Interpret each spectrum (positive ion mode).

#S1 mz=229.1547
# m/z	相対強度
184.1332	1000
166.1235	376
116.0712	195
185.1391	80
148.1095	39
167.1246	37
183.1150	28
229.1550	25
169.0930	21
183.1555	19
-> Ion C11H21N2O3+, likely [M+H]+ of C11H20N2O3; structure open. Estimated probability 0.85. Retention 0.9 min.
Annotated peaks: m/z 116.0712 C5H10NO2+ | m/z 166.1235 C10H16NO+ (CH5NO2 lost) | m/z 184.1332 C10H18NO2+ (CH3NO lost) | m/z 229.1550 precursor

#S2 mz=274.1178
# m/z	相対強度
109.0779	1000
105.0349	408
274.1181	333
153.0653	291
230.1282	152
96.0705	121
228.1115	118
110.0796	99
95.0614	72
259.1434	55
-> Losses from the precursor: CO2 to 230.1282. By mass alone: 95.0614 C5H7N2+. Retention 0.9 min.

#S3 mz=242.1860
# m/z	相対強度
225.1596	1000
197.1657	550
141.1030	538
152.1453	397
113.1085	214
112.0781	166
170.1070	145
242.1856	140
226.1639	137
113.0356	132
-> Candidate ion formulas, none certain: C12H24N3O2+, score 0.93. The first would be C12H23N3O2 as [M+H]+. If C12H24N3O2+: fragment formulas: 225.1596 C12H21N2O2+, 197.1657 C11H21N2O+, 141.1030 C7H13N2O+, 113.1085 C6H13N2+, 113.0356 C4H5N2O2+. Losses from the precursor: NH3 to 225.1596, CH3NO to 197.1657. Retention 0.6 min.

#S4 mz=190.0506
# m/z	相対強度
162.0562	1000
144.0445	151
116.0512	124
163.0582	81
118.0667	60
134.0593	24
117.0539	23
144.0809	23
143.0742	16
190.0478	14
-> [M+H]+ of C10H7NO3, probably Kynurenic acid, O=C(O)c1cc(=O)c2ccccc2[nH]1. Class: Quinolines and derivatives. Estimated probability 0.79. Retention 1.1 min.
Chance of each structure for C10H7NO3 [M+H]+: Kynurenic acid, O=C(O)c1cc(=O)c2ccccc2[nH]1 (0.79) | 8-hydroxy-2-quinolinecarboxylic acid, O=C(O)c1ccc2cccc(O)c2n1 (0.05) | not listed (0.16)
Annotated peaks: m/z 118.0667 C8H8N+ (C2O3 lost) | m/z 144.0445 C9H6NO+ (CH2O2 lost) | m/z 162.0562 C9H8NO2+ (CO lost) | m/z 190.0478 precursor

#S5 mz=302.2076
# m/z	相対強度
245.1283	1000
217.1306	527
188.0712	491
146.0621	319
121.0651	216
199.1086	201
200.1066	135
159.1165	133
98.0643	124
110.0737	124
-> No confident match or formula. Retention 0.8 min.

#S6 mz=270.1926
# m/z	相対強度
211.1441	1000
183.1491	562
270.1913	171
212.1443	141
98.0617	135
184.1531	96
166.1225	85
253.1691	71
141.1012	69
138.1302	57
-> Tentatively cyclo(L-Leu-Arg), CC(C)CC1NC(=O)C(CCCNC(=N)N)NC1=O or a related isomer (C12H23N5O2, [M+H]+). Class: Carboxylic acids and derivatives. Estimated probability 0.61. Retention 0.8 min.
Chance of each structure for C12H23N5O2 [M+H]+: cyclo(L-Leu-Arg), CC(C)CC1NC(=O)C(CCCNC(=N)N)NC1=O (0.61) | CCC(C)C1NC(=O)C(CCCNC(=N)N)NC1=O (in silico) (0.05) | not listed (0.34)
Annotated peaks: m/z 166.1225 C10H16NO+ | m/z 183.1491 C10H19N2O+ (C2H5N3O lost) | m/z 211.1441 C11H19N2O2+ (CH5N3 lost) | m/z 270.1913 precursor

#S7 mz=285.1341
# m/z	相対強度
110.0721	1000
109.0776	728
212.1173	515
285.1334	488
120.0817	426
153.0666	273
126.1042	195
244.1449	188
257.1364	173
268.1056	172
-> Candidate ion formulas, none certain: C15H17N4O2+, score 0.86. The first would be C15H16N4O2 as [M+H]+. If C15H17N4O2+: fragments: 212.1173 C13H14N3+, 153.0666 C7H9N2O2+, 120.0817 C8H10N+, 110.0721 C5H8N3+, 109.0776 C6H9N2+. Retention 1.0 min.

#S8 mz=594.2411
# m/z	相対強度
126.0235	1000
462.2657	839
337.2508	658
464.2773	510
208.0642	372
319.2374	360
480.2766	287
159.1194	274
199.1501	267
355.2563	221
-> Ion formula probably C26H44NO10S2+. This ion alone may not settle the call. Estimated probability 0.82. Retention 3.8 min.
Annotated peaks: m/z 126.0235 C2H8NO3S+ | m/z 159.1194 C9H19S+ | m/z 208.0642 C7H14NO4S+ | m/z 337.2508 C24H33O+

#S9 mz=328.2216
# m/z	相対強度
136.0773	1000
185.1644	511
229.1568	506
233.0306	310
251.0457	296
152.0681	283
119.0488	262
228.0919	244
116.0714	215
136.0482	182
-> Ion C16H30N3O4+, likely [M+H]+ of C16H29N3O4; structure open. A better scan would help confirm this. Estimated probability 0.89. Retention 2.5 min.
Annotated peaks: m/z 116.0714 C5H10NO2+ | m/z 119.0488 C8H7O+ | m/z 136.0773 C8H10NO+ | m/z 152.0681 C3H10N3O4+ | m/z 185.1644 C10H21N2O+

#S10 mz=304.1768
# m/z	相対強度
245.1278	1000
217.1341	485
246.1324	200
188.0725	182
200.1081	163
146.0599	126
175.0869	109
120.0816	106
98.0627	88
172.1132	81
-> Likely N=C(N)NCCCC1NC(=O)C(Cc2ccccc2)NC1=O or a close isomer (C15H21N5O2, [M+H]+). Estimated probability 0.72. Retention 1.0 min.
Chance of each structure for C15H21N5O2 [M+H]+: N=C(N)NCCCC1NC(=O)C(Cc2ccccc2)NC1=O (0.72) | not listed (0.28)
Annotated peaks: m/z 120.0816 C8H10N+ | m/z 146.0599 C9H8NO+ | m/z 172.1132 C12H14N+ | m/z 175.0869 C10H11N2O+ | m/z 188.0725 C11H10NO2+ | m/z 200.1081 C13H14NO+ | m/z 217.1341 C13H17N2O+ (C2H5N3O lost) | m/z 245.1278 C14H17N2O2+ (CH5N3 lost)

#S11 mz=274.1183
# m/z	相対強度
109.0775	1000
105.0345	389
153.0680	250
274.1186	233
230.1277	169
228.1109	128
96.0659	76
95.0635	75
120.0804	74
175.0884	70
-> Candidate ion formulas, none certain: C14H16N3O3+, score 0.75. The first would be C14H15N3O3 as [M+H]+. If C14H16N3O3+: fragments: 230.1277 C13H16N3O+, 120.0804 C8H10N+, 109.0775 C6H9N2+, 105.0345 C7H5O+. Retention 0.8 min.

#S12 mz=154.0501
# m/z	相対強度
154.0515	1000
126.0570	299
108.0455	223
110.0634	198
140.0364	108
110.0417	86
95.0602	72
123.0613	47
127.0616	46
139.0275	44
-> Ion C7H8NO3+, likely [M+H]+ of C7H7NO3; structure open. Retention 0.6 min.

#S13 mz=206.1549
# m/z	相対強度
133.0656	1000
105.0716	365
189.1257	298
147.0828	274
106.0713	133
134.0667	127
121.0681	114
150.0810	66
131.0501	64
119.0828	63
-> Ion formula probably C13H20NO+. A better scan would help confirm this. Retention 2.7 min.

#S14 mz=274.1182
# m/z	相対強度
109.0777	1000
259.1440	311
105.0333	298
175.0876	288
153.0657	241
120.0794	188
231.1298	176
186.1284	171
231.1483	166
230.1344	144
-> Ion formula probably C14H16N3O3+. Much of the strong signal is not assigned to this ion. Retention 0.7 min.

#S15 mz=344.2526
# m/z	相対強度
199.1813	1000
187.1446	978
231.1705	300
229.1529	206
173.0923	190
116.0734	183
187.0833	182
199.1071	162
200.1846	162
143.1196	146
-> Ion formula probably C17H34N3O4+. Estimated probability 0.59. Retention 2.9 min.
Chance of each structure for C17H33N3O4 [M+H]+: Leu-Leu-Val, CC(C)CC(N)C(=O)NC(CC(C)C)C(=O)NC(C(=O)O)C(C)C (0.23) | Ile-Ile-Val, CCC(C)C(N)C(=O)NC(C(=O)NC(C(=O)O)C(C)C)C(C)CC (0.04) | not listed (0.73)
Annotated peaks: m/z 173.0923 C7H13N2O3+ | m/z 187.1446 C9H19N2O2+ | m/z 199.1071 C9H15N2O3+ | m/z 199.1813 C11H23N2O+ | m/z 229.1529 C11H21N2O3+ | m/z 231.1705 C11H23N2O3+

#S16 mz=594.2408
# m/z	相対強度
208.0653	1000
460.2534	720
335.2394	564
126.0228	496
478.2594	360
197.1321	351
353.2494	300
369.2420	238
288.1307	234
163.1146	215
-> Ion C26H44NO10S2+, likely [M+H]+ of C26H43NO10S2; structure open. Estimated probability 0.72. Retention 3.2 min.
Chance of each structure for C26H43NO10S2 [M+H]+: CC(CCC(=O)NCCS(=O)(=O)O)C1CCC2C3C(=O)CC4CC(OS(=O)(=O)O)CCC4(C)C3CC(O)C12C (in silico) (0.06) | CC(CCC(=O)NCCS(=O)(=O)O)C1CCC2C3C(OS(=O)(=O)O)CC4CC(=O)CCC4(C)C3CC(O)C12C (in silico) (0.04) | not listed (0.90)
Annotated peaks: m/z 126.0228 C2H8NO3S+ | m/z 163.1146 C8H19OS+ | m/z 197.1321 C15H17+ | m/z 208.0653 C7H14NO4S+ | m/z 288.1307 C9H22NO9+ | m/z 369.2420 C24H33O3+

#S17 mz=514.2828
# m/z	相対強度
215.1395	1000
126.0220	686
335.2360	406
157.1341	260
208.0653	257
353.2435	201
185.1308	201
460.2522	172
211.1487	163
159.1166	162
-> Ion C26H44NO7S+, likely [M+H]+ of C26H43NO7S; structure open. Estimated probability 0.92. Retention 3.6 min.
Chance of each structure for C26H43NO7S [M+H]+: CC(CCC(=O)NCCS(=O)(=O)O)C1CCC2C3C(=O)C(O)C4CC(O)CCC4(C)C3CCC12C (in silico) (0.10) | 7-oxo-taurodeoxycholate, CC(CCC(=O)NCCS(=O)(=O)O)C1CCC2C3C(=O)CC4CC(O)CCC4(C)C3CC(O)C12C (0.05) | not listed (0.85)
Annotated peaks: m/z 126.0220 C2H8NO3S+ | m/z 159.1166 C12H15+ | m/z 208.0653 C7H14NO4S+ | m/z 211.1487 C16H19+ | m/z 335.2360 C24H31O+ | m/z 460.2522 C26H38NO4S+ (3 H2O lost)

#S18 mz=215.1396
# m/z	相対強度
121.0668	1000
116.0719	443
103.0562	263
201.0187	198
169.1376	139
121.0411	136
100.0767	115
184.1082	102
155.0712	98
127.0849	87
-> Ion formula probably C10H19N2O3+. A better scan would help confirm this. Much of the strong signal is not assigned to this ion. Retention 0.6 min.

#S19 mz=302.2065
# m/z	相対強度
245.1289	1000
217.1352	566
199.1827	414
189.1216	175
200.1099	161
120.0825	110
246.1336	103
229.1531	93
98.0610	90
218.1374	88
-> Unassigned. Retention 1.1 min.

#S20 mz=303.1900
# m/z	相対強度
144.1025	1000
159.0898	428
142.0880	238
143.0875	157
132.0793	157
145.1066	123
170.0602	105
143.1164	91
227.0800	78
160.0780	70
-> Ion C14H27N2O5+, likely [M+H]+ of C14H26N2O5; structure open. A better scan would help confirm this. Estimated probability 0.72. Retention 2.7 min.
Annotated peaks: m/z 144.1025 C7H14NO2+

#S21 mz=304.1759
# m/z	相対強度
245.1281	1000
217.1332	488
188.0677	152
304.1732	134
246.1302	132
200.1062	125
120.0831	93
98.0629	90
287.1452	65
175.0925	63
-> Likely N=C(N)NCCCC1NC(=O)C(Cc2ccccc2)NC1=O or a close isomer (C15H21N5O2, [M+H]+). Estimated probability 0.72. Retention 1.0 min.
Chance of each structure for C15H21N5O2 [M+H]+: N=C(N)NCCCC1NC(=O)C(Cc2ccccc2)NC1=O (0.72) | not listed (0.28)
Annotated peaks: m/z 200.1062 C13H14NO+ | m/z 217.1332 C13H17N2O+ (C2H5N3O lost) | m/z 245.1281 C14H17N2O2+ (CH5N3 lost)

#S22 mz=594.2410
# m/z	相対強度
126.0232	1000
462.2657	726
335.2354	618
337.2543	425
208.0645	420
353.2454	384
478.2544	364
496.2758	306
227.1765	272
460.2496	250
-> Ion formula probably C26H44NO10S2+. Estimated probability 0.64. Retention 3.6 min.
Chance of each structure for C26H43NO10S2 [M+H]+: CC(CCC(=O)NCCS(=O)(=O)O)C1CCC2C3C(O)C=C4CC(OS(=O)(=O)O)CCC4(C)C3CC(O)C12C (0.30) | not listed (0.70)
Annotated peaks: m/z 126.0232 C2H8NO3S+ | m/z 208.0645 C7H14NO4S+ | m/z 335.2354 C24H31O+ | m/z 353.2454 C24H33O2+ | m/z 496.2758 C26H42NO6S+ (H2O4S lost)

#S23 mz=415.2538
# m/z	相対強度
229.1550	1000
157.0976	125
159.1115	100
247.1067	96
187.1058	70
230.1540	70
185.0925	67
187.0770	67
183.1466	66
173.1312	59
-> Ion C19H35N4O6+, likely [M+H]+ of C19H34N4O6; structure open. A better scan would help confirm this. Estimated probability 0.87. Retention 2.4 min.
Chance of each structure for C19H34N4O6 [M+H]+: CC(C)C(NC(=O)C1CCCN1C(=O)C(NC(=O)C(N)C(C)O)C(C)C)C(=O)O (in silico) (0.04) | CCC(C)C(NC(=O)C(N)CO)C(=O)N1CCCC1C(=O)NC(C(=O)O)C(C)C (in silico) (0.03) | CC(C)CC(NC(=O)C(N)CO)C(=O)N1CCCC1C(=O)NC(C(=O)O)C(C)C (in silico) (0.03) | not listed (0.90)
Annotated peaks: m/z 157.0976 C7H13N2O2+ | m/z 159.1115 C7H15N2O2+ | m/z 173.1312 C13H17+ | m/z 185.0925 C8H13N2O3+ | m/z 187.0770 C12H11O2+ | m/z 229.1550 C11H21N2O3+

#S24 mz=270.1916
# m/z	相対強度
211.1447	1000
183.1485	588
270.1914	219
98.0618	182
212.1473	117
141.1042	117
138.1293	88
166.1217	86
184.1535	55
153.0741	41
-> Tentatively cyclo(L-Leu-Arg), CC(C)CC1NC(=O)C(CCCNC(=N)N)NC1=O or a related isomer (C12H23N5O2, [M+H]+). Estimated probability 0.51. Retention 0.7 min.
Chance of each structure for C12H23N5O2 [M+H]+: cyclo(L-Leu-Arg), CC(C)CC1NC(=O)C(CCCNC(=N)N)NC1=O (0.43) | CCC(C)C1NC(=O)C(CCCNC(=N)N)NC1=O (in silico) (0.06) | not listed (0.51)
Annotated peaks: m/z 138.1293 C9H16N+ | m/z 166.1217 C10H16NO+ | m/z 183.1485 C10H19N2O+ (C2H5N3O lost) | m/z 211.1447 C11H19N2O2+ (CH5N3 lost) | m/z 270.1914 precursor

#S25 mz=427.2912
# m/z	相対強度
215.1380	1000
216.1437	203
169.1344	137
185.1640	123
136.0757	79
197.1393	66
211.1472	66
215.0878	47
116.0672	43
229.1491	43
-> Ion C21H39N4O5+, likely [M+H]+ of C21H38N4O5; structure open. Class: Polypeptides. A better scan would help confirm this. Estimated probability 0.92. Retention 3.0 min.
Chance of each structure for C21H38N4O5 [M+H]+: CC(C)CC(NC(=O)C(N)C(C)C)C(=O)N1CCCC1C(=O)NC(C(=O)O)C(C)C (0.18) | CCC(C)C(NC(=O)C(N)C(C)C)C(=O)N1CCCC1C(=O)NC(C(=O)O)C(C)C (in silico) (0.07) | not listed (0.75)
Annotated peaks: m/z 136.0757 C8H10NO+ | m/z 169.1344 C9H17N2O+ | m/z 185.1640 C10H21N2O+ | m/z 197.1393 C9H17N4O+ | m/z 211.1472 C16H19+ | m/z 215.1380 C10H19N2O3+

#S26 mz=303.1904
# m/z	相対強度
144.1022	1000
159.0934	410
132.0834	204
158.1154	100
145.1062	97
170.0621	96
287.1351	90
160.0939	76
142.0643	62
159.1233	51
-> Ion C14H27N2O5+, likely [M+H]+ of C14H26N2O5; structure open. A better scan would help confirm this. Estimated probability 0.72. Retention 2.7 min.
Annotated peaks: m/z 142.0643 C10H8N+ | m/z 144.1022 C7H14NO2+

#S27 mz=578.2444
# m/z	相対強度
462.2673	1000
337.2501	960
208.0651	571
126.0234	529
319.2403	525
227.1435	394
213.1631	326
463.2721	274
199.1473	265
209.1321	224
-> Tentatively 3-Sulfocholyltaurine, CC(CCC(=O)NCCS(=O)(=O)O)C1CCC2C3C(O)CC4CC(OS(=O)(=O)O)CCC4(C)C3CC(O)C12C or a related isomer (C26H45NO10S2, [M+H-H2O]+). Estimated probability 0.52. Retention 3.5 min.
Chance of each structure: 3-Sulfocholyltaurine, CC(CCC(=O)NCCS(=O)(=O)O)C1CCC2C3C(O)CC4CC(OS(=O)(=O)O)CCC4(C)C3CC(O)C12C as [M+H-H2O]+ (0.38) | CC(CCC(=O)NCCS(=O)(=O)O)C1CCC2C3C(O)C=C4CC(OS(=O)(=O)O)CCC4(C)C3CCC12C as [M+H]+ (0.06) | CC(CCC(=O)NCCS(=O)(=O)O)C1CCC2C3C(OS(=O)(=O)O)CC4CC(O)CCC4(C)C3CC(O)C12C as [M+H-H2O]+ (0.05) | not listed (0.51)
Annotated peaks: m/z 126.0234 C2H8NO3S+ | m/z 199.1473 C15H19+ | m/z 208.0651 C7H14NO4S+ | m/z 209.1321 C16H17+ | m/z 213.1631 C16H21+ | m/z 227.1435 C16H19O+ | m/z 319.2403 C24H31+ | m/z 337.2501 C24H33O+

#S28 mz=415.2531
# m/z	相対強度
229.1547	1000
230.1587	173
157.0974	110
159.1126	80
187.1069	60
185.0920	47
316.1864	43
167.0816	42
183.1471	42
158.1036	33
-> Ion formula probably C19H35N4O6+. Estimated probability 0.56. Retention 2.6 min.
Chance of each structure for C19H34N4O6 [M+H]+: CCC(C)C(NC(=O)C1CCCN1C(=O)C(NC(=O)C(N)CO)C(C)C)C(=O)O (0.40) | not listed (0.60)
Annotated peaks: m/z 157.0974 C7H13N2O2+ | m/z 159.1126 C7H15N2O2+ | m/z 167.0816 C8H11N2O2+ | m/z 185.0920 C8H13N2O3+ | m/z 187.1069 C8H15N2O3+ | m/z 229.1547 C11H21N2O3+ | m/z 316.1864 C14H26N3O5+ (C5H9NO lost)

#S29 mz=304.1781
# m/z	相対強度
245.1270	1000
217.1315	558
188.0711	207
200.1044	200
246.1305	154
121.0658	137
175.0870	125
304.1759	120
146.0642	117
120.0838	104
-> Ion formula probably C15H22N5O2+. Estimated probability 0.72. Retention 0.8 min.
Chance of each structure for C15H21N5O2 [M+H]+: N=C(N)NCCCC1NC(=O)C(Cc2ccccc2)NC1=O (0.39) | not listed (0.61)
Annotated peaks: m/z 121.0658 C8H9O+ | m/z 175.0870 C10H11N2O+ | m/z 188.0711 C11H10NO2+ | m/z 304.1759 precursor

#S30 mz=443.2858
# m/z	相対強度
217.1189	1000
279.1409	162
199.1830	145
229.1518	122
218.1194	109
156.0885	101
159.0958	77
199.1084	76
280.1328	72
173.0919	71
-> Ion formula probably C21H39N4O6+. The call may need more than this one scan. Estimated probability 0.75. Retention 2.5 min.
Annotated peaks: m/z 173.0919 C7H13N2O3+ | m/z 199.1084 C9H15N2O3+ | m/z 217.1189 C9H17N2O4+

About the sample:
Source given for the study: animalia
Mass spectrometer: maXis
Preparation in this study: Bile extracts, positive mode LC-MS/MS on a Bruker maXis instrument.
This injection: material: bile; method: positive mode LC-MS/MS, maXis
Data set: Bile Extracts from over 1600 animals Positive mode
Keywords: Bile Acids, Animals, Bile Salts
Accession: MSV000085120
